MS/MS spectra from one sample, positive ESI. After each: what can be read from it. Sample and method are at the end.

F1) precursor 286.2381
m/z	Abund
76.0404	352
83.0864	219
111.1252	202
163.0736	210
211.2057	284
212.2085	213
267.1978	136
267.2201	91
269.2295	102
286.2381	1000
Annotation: Tentatively Gly-C14:0, CCCCCCCCCCCCCC(=O)NCC(=O)O or a related isomer (C16H31NO3, [M+H]+). Eluted at 369 s.
Structure candidates for C16H31NO3 [M+H]+, most likely first: 0.52 Gly-C14:0, CCCCCCCCCCCCCC(=O)NCC(=O)O; 0.48 other
Peak formulas, by exact mass: 286.2381: C16H32NO3+ (precursor); 211.2057: C14H27O+; 83.0864: C6H11+; 76.0404: C2H6NO2+

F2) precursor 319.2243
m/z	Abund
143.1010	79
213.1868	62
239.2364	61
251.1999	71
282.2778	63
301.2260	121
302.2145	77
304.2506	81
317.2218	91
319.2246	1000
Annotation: Ion formula C20H31O3+; adduct and structure open. A better scan would help confirm this. Eluted at 381 s.

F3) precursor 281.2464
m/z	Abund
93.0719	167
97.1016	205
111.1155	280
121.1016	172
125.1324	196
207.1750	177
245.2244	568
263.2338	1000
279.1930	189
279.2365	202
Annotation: Ion formula C18H33O2+; adduct and structure open. Eluted at 374 s.

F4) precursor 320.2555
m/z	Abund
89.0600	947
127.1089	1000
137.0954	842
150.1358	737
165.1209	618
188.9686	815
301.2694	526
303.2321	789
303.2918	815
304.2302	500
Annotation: Ion formula probably C18H35NNaO2+. This ion alone may not settle the call. Eluted at 383 s.

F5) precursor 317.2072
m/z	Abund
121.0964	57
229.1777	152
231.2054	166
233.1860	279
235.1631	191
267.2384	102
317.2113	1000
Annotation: Ion formula C18H30NaO3+; adduct and structure open. This ion alone may not settle the call. Eluted at 370 s.

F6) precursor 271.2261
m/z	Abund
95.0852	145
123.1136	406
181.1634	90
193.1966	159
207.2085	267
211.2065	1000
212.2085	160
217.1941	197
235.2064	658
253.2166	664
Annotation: C16H31O3+; most likely C16H30O3 as [M+H]+. No structure assigned. Eluted at 378 s.
Peak formulas, by exact mass: 253.2166: C16H29O2+; 235.2064: C16H27O+; 217.1941: C16H25+; 211.2065: C14H27O+; 95.0852: C7H11+

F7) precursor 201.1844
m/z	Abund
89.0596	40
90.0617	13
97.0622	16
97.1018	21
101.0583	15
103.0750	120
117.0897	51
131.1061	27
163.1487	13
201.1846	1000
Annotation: C12H25O2+; most likely C12H24O2 as [M+H]+. No structure assigned. Class: Fatty Acyls. Eluted at 376 s.
Structure candidates for C12H24O2 [M+H]+, most likely first: 0.30 Dodecanoic acid, CCCCCCCCCCCC(=O)O; 0.70 other
Peak formulas, by exact mass: 201.1846: C12H25O2+ (precursor); 131.1061: C7H15O2+; 117.0897: C6H13O2+; 103.0750: C5H11O2+; 101.0583: C5H9O2+; 97.1018: C7H13+

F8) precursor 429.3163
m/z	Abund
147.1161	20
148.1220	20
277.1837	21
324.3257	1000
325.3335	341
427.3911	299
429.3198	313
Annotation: Ion formula probably C22H46NaO6+. This ion alone may not settle the call. Eluted at 384 s.

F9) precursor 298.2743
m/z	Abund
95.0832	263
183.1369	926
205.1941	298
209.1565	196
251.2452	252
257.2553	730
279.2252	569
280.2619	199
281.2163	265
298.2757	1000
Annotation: Ion formula C18H36NO2+; adduct and structure open. Eluted at 384 s.

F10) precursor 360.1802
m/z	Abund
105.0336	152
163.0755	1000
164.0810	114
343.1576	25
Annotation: Tentatively Di(propylene glycol) dibenzoate, CC(COCC(C)OC(=O)c1ccccc1)OC(=O)c1ccccc1 (C20H22O5, [M+NH4]+). Eluted at 366 s.
Structure candidates for C20H22O5 [M+NH4]+, most likely first: 0.63 Di(propylene glycol) dibenzoate, CC(COCC(C)OC(=O)c1ccccc1)OC(=O)c1ccccc1; 0.14 2-(2-benzoyloxypropoxy)propyl benzoate, CC(COC(=O)c1ccccc1)OCC(C)OC(=O)c1ccccc1; 0.06 2-(1-benzoyloxypropan-2-yloxy)propyl benzoate, CC(COC(=O)c1ccccc1)OC(C)COC(=O)c1ccccc1; 0.04 3-(3-benzoyloxypropoxy)propyl benzoate, O=C(OCCCOCCCOC(=O)c1ccccc1)c1ccccc1; 0.13 other
Peak formulas, by exact mass: 163.0755: C10H11O2+; 105.0336: C7H5O+

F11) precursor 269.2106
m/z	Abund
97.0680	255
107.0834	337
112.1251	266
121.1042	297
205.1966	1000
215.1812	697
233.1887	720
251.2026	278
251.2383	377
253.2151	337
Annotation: Ion formula C16H29O3+; adduct and structure open. Some main peaks are unassigned, so the spectrum may be mixed. Eluted at 361 s.

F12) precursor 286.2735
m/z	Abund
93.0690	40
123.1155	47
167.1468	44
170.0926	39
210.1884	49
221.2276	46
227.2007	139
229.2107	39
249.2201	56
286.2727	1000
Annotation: C17H36NO2+; most likely C17H35NO2 as [M+H]+. No structure assigned. Eluted at 386 s.

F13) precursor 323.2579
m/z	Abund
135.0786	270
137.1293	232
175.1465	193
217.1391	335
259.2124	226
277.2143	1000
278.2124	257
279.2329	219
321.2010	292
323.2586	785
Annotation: Ion formula probably C20H35O3+. Some main peaks are unassigned, so the spectrum may be mixed. Eluted at 388 s.

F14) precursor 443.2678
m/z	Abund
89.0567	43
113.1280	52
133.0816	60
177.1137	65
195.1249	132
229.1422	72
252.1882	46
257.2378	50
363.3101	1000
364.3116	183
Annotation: Tentatively CCCCCCCCCCCCOCCOCCOCCOCCOS(=O)(=O)O or a related isomer (C20H42O8S, [M+H]+). A better scan would help confirm this. Eluted at 363 s.
Structure candidates for C20H42O8S [M+H]+, most likely first: 0.64 CCCCCCCCCCCCOCCOCCOCCOCCOS(=O)(=O)O; 0.36 other
Peak formulas, by exact mass: 363.3101: C20H43O5+; 229.1422: C12H21O4+

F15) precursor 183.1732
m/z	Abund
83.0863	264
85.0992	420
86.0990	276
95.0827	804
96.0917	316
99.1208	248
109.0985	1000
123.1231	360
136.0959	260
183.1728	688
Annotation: Ion formula C12H23O+; adduct and structure open. A better scan would help confirm this. Some main peaks are unassigned, so the spectrum may be mixed. Eluted at 378 s.

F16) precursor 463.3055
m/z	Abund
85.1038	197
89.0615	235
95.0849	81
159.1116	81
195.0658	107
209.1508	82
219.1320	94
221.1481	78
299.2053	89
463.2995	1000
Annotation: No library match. No confident formula. Eluted at 389 s.

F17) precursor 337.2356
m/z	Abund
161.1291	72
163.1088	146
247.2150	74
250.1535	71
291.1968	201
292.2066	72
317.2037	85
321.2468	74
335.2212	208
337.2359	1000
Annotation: Ion formula C20H33O4+; adduct and structure open. A better scan would help confirm this. Eluted at 384 s.

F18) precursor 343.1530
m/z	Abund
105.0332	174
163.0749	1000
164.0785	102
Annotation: Tentatively Di(propylene glycol) dibenzoate, CC(COCC(C)OC(=O)c1ccccc1)OC(=O)c1ccccc1 (C20H22O5, [M+H]+). Eluted at 367 s.
Structure candidates for C20H22O5 [M+H]+, most likely first: 0.61 Di(propylene glycol) dibenzoate, CC(COCC(C)OC(=O)c1ccccc1)OC(=O)c1ccccc1; 0.11 2-(2-benzoyloxypropoxy)propyl benzoate, CC(COC(=O)c1ccccc1)OCC(C)OC(=O)c1ccccc1; 0.10 3-(3-benzoyloxypropoxy)propyl benzoate, O=C(OCCCOCCCOC(=O)c1ccccc1)c1ccccc1; 0.09 2-(1-benzoyloxypropan-2-yloxy)propyl benzoate, CC(COC(=O)c1ccccc1)OC(C)COC(=O)c1ccccc1; 0.09 other
Peak formulas, by exact mass: 163.0749: C10H11O2+; 105.0332: C7H5O+

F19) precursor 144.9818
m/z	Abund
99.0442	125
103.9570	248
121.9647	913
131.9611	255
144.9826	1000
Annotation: Reads as iron adduct ion (FeC3H7NO2+). Eluted at 373 s.

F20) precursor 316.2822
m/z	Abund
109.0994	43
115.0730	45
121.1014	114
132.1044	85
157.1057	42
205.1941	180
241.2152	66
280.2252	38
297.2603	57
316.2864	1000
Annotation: Ion formula C18H38NO3+; adduct and structure open. A better scan would help confirm this. Eluted at 380 s.

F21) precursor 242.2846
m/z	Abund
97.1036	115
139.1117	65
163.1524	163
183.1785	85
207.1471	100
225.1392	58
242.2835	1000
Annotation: Ion formula probably C16H36N+. Eluted at 384 s.

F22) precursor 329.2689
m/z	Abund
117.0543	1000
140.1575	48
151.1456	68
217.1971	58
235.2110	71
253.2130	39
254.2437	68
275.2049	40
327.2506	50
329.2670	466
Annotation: Ion formula probably C19H37O4+. A better scan would help confirm this. Eluted at 375 s.
Peak formulas, by exact mass: 329.2670: C19H37O4+ (precursor); 117.0543: C5H9O3+

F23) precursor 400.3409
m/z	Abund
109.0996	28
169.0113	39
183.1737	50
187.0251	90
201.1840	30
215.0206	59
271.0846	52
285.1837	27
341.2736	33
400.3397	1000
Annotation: Ion formula probably C23H46NO4+. Eluted at 378 s.

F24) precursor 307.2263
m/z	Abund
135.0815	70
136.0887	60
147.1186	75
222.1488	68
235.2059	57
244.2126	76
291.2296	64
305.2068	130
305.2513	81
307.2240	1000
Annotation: Ion formula probably C19H31O3+. A better scan would help confirm this. Eluted at 376 s.

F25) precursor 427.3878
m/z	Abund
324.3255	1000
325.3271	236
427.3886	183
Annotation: Tentatively carboxymethyl-dimethyl-[3-(octadecanoylamino)propyl]azanium, CCCCCCCCCCCCCCCCCC(=O)NCCC[N+](C)(C)CC(=O)[O-] or a related isomer (C25H50N2O3, [M+H]+). Eluted at 385 s.
Structure candidates for C25H50N2O3 [M+H]+, most likely first: 0.69 carboxymethyl-dimethyl-[3-(octadecanoylamino)propyl]azanium, CCCCCCCCCCCCCCCCCC(=O)NCCC[N+](C)(C)CC(=O)[O-]; 0.06 CC(C)CCCCCCCCCCCCCCC(=O)NCCC[N+](C)(C)CC(=O)[O-]; 0.25 other
Peak formulas, by exact mass: 427.3886: C25H51N2O3+ (precursor); 324.3255: C21H42NO+

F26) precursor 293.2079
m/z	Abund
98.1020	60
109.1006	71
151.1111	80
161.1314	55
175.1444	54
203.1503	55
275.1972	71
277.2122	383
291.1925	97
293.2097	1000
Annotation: Ion formula C16H30NaO3+; adduct and structure open. This ion alone may not settle the call. Eluted at 372 s.

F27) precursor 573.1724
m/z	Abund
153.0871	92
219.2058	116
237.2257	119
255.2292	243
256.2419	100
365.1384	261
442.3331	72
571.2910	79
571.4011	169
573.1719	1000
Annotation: Ion formula C30H30NaO10+; adduct and structure open. This ion alone may not settle the call. Eluted at 364 s.

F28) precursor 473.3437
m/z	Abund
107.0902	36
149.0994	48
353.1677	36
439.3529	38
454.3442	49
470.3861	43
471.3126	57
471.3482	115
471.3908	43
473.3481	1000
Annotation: Ion formula probably C26H49O7+. A better scan would help confirm this. Eluted at 380 s.

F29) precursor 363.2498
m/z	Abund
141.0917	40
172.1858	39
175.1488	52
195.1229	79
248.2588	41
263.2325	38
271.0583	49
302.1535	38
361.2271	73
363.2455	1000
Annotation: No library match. No confident formula. Low-mass fragments fit 141.0917 C8H13O2+. Eluted at 379 s.

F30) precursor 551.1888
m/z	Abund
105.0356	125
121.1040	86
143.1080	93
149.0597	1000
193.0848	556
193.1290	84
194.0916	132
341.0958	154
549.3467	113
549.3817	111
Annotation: C30H31O10+; most likely C30H30O10 as [M+H]+. No structure assigned. Class: Benzene and substituted derivatives. A better scan would help confirm this. Eluted at 363 s.
Structure candidates for C30H30O10 [M+H]+, most likely first: 0.19 O=C(OCCOCCOC(=O)c1ccccc1C(=O)OCCOCCOC(=O)c1ccccc1)c1ccccc1 (in silico); 0.81 other
Peak formulas, by exact mass: 193.0848: C11H13O3+; 149.0597: C9H9O2+

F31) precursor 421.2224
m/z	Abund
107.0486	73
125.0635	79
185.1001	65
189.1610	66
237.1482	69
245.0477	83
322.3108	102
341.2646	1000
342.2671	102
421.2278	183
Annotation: C18H38NaO7S+; most likely C18H38O7S as [M+Na]+. No structure assigned. A better scan would help confirm this. Eluted at 360 s.
Structure candidates for C18H38O7S [M+Na]+, most likely first: 0.42 2-[2-(2-dodecoxyethoxy)ethoxy]ethyl hydrogen sulfate, CCCCCCCCCCCCOCCOCCOCCOS(=O)(=O)O; 0.58 other
Peak formulas, by exact mass: 341.2646: C18H38NaO4+; 185.1001: C10H17OS+; 107.0486: C7H7O+

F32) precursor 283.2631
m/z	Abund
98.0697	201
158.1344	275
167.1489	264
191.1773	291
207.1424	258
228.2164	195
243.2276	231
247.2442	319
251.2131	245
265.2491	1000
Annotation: Ion formula probably C18H35O2+. Some main peaks are unassigned, so the spectrum may be mixed. Eluted at 386 s.

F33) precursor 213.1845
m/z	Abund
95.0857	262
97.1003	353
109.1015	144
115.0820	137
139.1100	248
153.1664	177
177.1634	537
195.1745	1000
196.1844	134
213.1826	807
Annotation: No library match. Candidate ion formulas, none certain: C13H25O2+ 0.92. If right, neutral C13H24O2, [M+H]+. Assuming C13H25O2+: fragment formulas: 195.1745 C13H23O+, 177.1634 C13H21+, 109.1015 C8H13+, 97.1003 C7H13+, 95.0857 C7H11+. Neutral losses: H2O to 195.1745, 2 H2O to 177.1634. Eluted at 372 s.

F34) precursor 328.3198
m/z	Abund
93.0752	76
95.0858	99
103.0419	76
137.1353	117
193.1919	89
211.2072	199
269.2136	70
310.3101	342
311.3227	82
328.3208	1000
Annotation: Ion formula C20H42NO2+; adduct and structure open. Eluted at 371 s.

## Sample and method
Source: Homo sapiens
Mass spectrometer: maXis
Preparation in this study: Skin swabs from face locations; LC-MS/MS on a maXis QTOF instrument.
Time: day 1, 24 hours after first use
Treatment: Colgate facial cleanser
Material: facial skin swab
Data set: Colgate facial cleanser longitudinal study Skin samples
Tags: Facial cleanser, skin, temporal
Repository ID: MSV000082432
